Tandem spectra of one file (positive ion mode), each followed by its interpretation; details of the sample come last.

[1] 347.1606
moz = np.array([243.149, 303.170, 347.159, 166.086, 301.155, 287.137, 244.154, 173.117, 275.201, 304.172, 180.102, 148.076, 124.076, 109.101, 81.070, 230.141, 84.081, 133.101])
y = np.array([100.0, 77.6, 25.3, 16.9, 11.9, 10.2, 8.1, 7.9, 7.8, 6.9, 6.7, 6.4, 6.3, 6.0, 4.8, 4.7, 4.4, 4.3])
annotation = ["C15H19N2O+ (C3H4O4 lost)", "C17H23N2O3+ (CO2 lost)", "precursor", "C9H12NO2+ (C9H11NO3 lost)", "C17H21N2O3+ (CH2O2 lost)", "", "", "C9H17O3+ (C9H6N2O2 lost)", "", "", "C10H14NO2+ (C8H9NO3 lost)", "C9H10NO+ (C9H13NO4 lost)", "C7H10NO+", "C8H13+", "C6H9+", "", "C5H10N+", "C10H13+"]
Identity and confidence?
Likely formula C18H22N2O5 ([M+H]+, ion C18H23N2O5+). Observed at 251 s.

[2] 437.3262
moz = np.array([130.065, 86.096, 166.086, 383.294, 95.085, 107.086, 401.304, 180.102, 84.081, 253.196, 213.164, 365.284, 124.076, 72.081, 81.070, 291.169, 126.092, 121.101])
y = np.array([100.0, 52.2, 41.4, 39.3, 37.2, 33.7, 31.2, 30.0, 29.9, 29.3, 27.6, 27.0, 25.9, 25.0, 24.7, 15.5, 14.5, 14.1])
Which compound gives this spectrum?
Neutral losses: 3 H2O to 383.294. By mass alone: 130.065 C9H8N+, 126.092 C7H12NO+, 121.101 C9H13+, 107.086 C8H11+, 95.085 C7H11+, 86.096 C5H12N+, 84.081 C5H10N+, 81.070 C6H9+, 72.081 C4H10N+. Often a marker: 130.065 (indole methylene), 86.096 (leucine or isoleucine immonium), 84.081 (lysine or pipecolate immonium); isomers are possible. Observed at 253 s.

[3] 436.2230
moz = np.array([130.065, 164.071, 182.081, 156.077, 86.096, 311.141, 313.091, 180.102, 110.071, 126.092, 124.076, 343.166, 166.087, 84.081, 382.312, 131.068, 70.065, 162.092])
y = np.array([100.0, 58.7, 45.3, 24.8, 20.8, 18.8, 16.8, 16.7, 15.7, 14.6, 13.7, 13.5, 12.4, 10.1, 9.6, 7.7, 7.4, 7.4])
annotation = ["C9H8N+", "C9H10NO2+", "C9H12NO3+", "C6H10N3O2+", "C5H12N+", "", "", "C10H14NO2+", "C5H8N3+", "C7H12NO+", "C7H10NO+", "C19H23N2O4+ (C6H7N lost)", "C9H12NO2+", "C5H10N+", "", "", "C4H8N+", "C10H12NO+"]
Identity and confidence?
Best ion formula, uncertain: C25H30N3O4+. Observed at 248 s.

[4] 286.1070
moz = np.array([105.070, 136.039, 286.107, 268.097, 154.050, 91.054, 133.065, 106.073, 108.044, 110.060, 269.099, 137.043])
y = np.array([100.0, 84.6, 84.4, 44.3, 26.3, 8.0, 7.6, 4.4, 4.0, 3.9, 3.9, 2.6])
annotation = ["C8H9+ (C8H7NO4 lost)", "C7H6NO2+ (C9H10O2 lost)", "precursor", "C16H14NO3+ (H2O lost)", "C7H8NO3+ (C9H8O lost)", "C7H7+ (C9H9NO4 lost)", "C9H9O+ (C7H7NO3 lost)", "", "C6H6NO+ (C10H10O3 lost)", "", "", ""]
Which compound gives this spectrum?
Tentatively 2-hydroxy-5-(3-phenylpropanoylamino)benzoic acid, O=C(CCc1ccccc1)Nc1ccc(O)c(C(=O)O)c1 (C16H15NO4, [M+H]+). Class: Benzene and substituted derivatives. Observed at 254 s.
Structure candidates for C16H15NO4 [M+H]+, most likely first: 0.68 2-hydroxy-5-(3-phenylpropanoylamino)benzoic acid, O=C(CCc1ccccc1)Nc1ccc(O)c(C(=O)O)c1; 0.32 not listed

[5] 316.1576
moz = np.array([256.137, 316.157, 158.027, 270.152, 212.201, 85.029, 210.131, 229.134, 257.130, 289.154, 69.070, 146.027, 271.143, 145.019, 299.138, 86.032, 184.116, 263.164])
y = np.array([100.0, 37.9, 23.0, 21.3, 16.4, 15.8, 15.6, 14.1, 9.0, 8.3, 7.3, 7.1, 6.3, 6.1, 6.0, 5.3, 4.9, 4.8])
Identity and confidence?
Ranked ion formulas (unconfirmed): C15H26NO4S+ (score 0.81, explains 68%). Top candidate: [M+H]+ of C15H25NO4S. If C15H26NO4S+: fragment formulas: 270.152 C14H24NO2S+, 256.137 C13H22NO2S+, 212.201 C13H26NO+, 210.131 C12H20NS+, 184.116 C10H18NS+, 158.027 C6H8NO2S+, 146.027 C5H8NO2S+, 85.029 C4H5O2+, 69.070 C5H9+. Neutral losses: CH2O2 to 270.152, C2H4O2 to 256.137. Observed at 253 s.

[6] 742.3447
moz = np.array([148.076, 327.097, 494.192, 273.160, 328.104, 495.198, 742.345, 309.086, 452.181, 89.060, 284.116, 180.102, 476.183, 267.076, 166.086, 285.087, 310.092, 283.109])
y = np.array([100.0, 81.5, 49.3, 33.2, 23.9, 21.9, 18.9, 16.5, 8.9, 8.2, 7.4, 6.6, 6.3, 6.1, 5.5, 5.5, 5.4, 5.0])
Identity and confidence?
By mass alone: 89.060 C4H9O2+. Observed at 249 s.

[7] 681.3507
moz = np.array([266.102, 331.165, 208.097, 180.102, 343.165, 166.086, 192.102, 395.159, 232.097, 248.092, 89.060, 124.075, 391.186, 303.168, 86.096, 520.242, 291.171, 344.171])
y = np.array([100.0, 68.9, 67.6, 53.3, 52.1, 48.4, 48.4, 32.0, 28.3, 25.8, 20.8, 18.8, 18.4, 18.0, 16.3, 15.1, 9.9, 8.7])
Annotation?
By mass alone: 89.060 C4H9O2+, 86.096 C5H12N+. Often a marker: 89.060 (polyethylene glycol unit), 86.096 (leucine or isoleucine immonium); isomers are possible. Observed at 255 s.

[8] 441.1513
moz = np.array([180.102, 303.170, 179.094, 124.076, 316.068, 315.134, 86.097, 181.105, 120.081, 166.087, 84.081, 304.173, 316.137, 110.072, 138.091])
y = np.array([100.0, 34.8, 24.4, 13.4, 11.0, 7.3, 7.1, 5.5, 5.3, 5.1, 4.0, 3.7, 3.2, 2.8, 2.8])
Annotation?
Ranked ion formulas (unconfirmed): C20H29N2O5S2+ (score 0.09, explains 95%). By mass alone: 124.076 C7H10NO+, 120.081 C8H10N+, 86.097 C5H12N+. Observed at 255 s.

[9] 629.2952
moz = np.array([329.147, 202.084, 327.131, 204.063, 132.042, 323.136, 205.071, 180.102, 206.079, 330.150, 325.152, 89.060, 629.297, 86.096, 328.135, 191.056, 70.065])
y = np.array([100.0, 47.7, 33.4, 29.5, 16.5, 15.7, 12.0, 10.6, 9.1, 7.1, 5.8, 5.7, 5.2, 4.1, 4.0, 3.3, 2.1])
annotation = ["", "C10H13NNaO2+", "", "C9H11NNaO3+", "C6H7NNaO+", "", "", "C10H14NO2+", "C9H13NNaO3+", "", "", "", "precursor", "C5H12N+", "", "", ""]
Annotation?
Likely formula C33H42N4O7 ([M+Na]+, ion C33H42N4NaO7+). Class: Tetrapyrroles and derivatives. Another ion of the same compound would help confirm this. Observed at 250 s.

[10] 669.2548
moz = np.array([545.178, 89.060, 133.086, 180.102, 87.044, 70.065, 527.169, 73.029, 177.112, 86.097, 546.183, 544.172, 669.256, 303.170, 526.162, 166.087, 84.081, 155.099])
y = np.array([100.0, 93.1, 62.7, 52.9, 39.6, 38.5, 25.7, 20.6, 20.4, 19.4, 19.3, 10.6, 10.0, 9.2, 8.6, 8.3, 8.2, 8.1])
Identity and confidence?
By mass alone: 89.060 C4H9O2+, 87.044 C4H7O2+, 86.097 C5H12N+, 84.081 C5H10N+, 73.029 C3H5O2+, 70.065 C4H8N+. Often a marker: 89.060 (polyethylene glycol unit), 86.097 (leucine or isoleucine immonium), 70.065 (proline immonium); isomers are possible. Observed at 251 s.

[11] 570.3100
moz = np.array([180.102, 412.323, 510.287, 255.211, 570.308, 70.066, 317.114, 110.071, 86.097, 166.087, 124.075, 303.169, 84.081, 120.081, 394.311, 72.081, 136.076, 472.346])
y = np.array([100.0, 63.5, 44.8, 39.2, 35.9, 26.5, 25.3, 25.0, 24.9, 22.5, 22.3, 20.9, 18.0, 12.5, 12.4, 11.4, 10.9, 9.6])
annotation = ["C10H14NO2+", "", "C27H44NO6S+ (C2H4O2 lost)", "C19H27+", "precursor", "C4H8N+", "", "", "C5H12N+", "C9H12NO2+", "C7H10NO+", "", "C5H10N+", "C8H10N+", "C27H40NO+ (C2H8O7S lost)", "C4H10N+", "C8H10NO+", ""]
Identity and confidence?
Likely formula C29H47NO8S ([M+H]+, ion C29H48NO8S+). Class: Steroids and steroid derivatives. A better scan would help confirm this. Observed at 254 s.

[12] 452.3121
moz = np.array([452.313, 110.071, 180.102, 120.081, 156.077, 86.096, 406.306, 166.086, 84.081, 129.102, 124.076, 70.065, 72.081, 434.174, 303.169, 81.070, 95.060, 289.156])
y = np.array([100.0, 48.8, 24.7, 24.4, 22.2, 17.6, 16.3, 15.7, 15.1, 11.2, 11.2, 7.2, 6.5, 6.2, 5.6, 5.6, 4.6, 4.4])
annotation = ["precursor", "C5H8N3+", "C10H14NO2+", "C8H10N+", "C6H10N3O2+", "C5H12N+", "C23H40N3O3+ (CH2O2 lost)", "C9H12NO2+", "C5H10N+", "C6H13N2O+", "C7H10NO+", "C4H8N+", "C4H10N+", "", "", "C6H9+", "C5H7N2+", ""]
What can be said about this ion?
Best ion formula, uncertain: C24H42N3O5+. Observed at 250 s.
Structure candidates for C24H41N3O5 [M+H]+, most likely first: 0.21 O=C(O)CCCCCCCCCCCCCCCCC(=O)NC(Cc1cnc[nH]1)C(=O)O (in silico); 0.79 not listed

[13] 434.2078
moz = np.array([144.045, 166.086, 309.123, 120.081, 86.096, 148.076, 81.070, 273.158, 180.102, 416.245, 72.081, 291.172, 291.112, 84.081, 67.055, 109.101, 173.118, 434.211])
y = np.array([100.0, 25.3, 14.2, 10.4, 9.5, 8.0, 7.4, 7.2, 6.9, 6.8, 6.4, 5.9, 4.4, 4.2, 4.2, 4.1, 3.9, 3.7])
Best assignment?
Ranked ion formulas (unconfirmed): C25H28N3O4+ (score 0.48, explains 88%). By mass alone: 120.081 C8H10N+, 86.096 C5H12N+, 81.070 C6H9+, 72.081 C4H10N+. Observed at 256 s.

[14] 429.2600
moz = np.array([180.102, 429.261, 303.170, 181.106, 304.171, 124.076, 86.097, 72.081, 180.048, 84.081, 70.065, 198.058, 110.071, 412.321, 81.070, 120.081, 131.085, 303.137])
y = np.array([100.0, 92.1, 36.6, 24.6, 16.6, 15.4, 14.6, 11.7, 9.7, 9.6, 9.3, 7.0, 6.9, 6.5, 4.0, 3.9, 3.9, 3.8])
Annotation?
Ranked ion formulas (unconfirmed): C22H41N2O2S2+ (score 0.22, explains 83%). By mass alone: 124.076 C7H10NO+, 110.071 C5H8N3+, 86.097 C5H12N+, 84.081 C5H10N+, 72.081 C4H10N+, 70.065 C4H8N+. Observed at 253 s.

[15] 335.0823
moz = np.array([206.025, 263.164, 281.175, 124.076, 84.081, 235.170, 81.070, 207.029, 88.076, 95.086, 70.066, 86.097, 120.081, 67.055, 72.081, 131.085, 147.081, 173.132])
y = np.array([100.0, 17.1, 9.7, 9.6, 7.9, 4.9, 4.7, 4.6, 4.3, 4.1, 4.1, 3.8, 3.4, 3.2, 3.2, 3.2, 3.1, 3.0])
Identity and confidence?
By mass alone: 124.076 C7H10NO+, 84.081 C5H10N+. Observed at 256 s.

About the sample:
Sample origin: Homo sapiens
MS platform: Q Exactive
Preparation in this study: Stool (about 30 mg) extracted; C18 reversed-phase LC-MS/MS, positive mode, Q Exactive; 5 µL injection.
Sample: method: C18 reversed-phase, positive mode, Q Exactive; material: feces; clinical group: inflammatory bowel disease
Dataset: SEED - Hyperbaric
